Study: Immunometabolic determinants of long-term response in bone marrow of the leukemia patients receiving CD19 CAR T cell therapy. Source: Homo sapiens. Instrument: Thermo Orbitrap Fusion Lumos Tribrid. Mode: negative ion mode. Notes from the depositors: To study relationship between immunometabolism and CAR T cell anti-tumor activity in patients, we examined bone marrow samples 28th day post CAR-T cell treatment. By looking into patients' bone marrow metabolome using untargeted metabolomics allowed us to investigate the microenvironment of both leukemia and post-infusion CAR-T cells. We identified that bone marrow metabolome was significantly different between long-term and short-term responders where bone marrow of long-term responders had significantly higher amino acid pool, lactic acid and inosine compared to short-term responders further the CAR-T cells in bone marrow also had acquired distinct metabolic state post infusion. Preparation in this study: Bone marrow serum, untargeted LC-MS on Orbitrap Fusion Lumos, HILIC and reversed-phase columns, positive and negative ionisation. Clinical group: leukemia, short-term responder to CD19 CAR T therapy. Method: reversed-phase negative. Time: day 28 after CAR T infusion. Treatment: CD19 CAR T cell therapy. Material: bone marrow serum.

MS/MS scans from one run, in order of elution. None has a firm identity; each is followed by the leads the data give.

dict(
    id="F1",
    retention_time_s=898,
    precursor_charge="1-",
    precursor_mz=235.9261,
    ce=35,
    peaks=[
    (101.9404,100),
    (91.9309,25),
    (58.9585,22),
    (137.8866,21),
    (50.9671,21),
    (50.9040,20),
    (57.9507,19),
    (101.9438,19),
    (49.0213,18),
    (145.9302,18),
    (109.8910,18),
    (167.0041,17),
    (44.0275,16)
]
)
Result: Likely inorganic or metal-containing ion.

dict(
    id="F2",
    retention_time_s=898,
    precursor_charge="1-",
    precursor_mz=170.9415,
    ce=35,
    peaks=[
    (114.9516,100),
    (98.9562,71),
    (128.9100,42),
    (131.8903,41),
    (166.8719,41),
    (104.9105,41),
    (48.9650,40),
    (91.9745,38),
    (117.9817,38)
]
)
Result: Likely inorganic or metal-containing ion. The spectrum may be mixed.

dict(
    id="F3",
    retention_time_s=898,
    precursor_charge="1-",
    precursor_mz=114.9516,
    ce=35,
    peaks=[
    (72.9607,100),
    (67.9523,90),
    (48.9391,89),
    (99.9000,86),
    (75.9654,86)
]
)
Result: Likely inorganic or metal-containing ion.

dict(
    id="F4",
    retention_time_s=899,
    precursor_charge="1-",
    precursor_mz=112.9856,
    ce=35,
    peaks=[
    (68.9953,100,"CF3- (loss of CO2)"),
    (44.9977,34)
]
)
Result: [M-H]- of C2HF3O2, probably Trifluoroacetic acid, O=C(O)C(F)(F)F. Likely class: Carboxylic acids and derivatives.
Possible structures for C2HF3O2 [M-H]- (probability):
  Trifluoroacetic acid, O=C(O)C(F)(F)F, p=81%
  not listed, p=19%

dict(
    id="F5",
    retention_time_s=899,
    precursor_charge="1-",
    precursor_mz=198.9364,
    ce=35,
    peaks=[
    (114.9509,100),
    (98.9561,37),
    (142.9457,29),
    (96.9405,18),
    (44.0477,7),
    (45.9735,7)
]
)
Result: Likely inorganic or metal-containing ion.

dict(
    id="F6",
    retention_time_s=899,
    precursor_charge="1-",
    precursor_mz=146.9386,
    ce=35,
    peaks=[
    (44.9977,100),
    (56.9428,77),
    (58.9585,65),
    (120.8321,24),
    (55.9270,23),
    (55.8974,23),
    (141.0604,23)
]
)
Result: Likely inorganic or metal-containing ion.
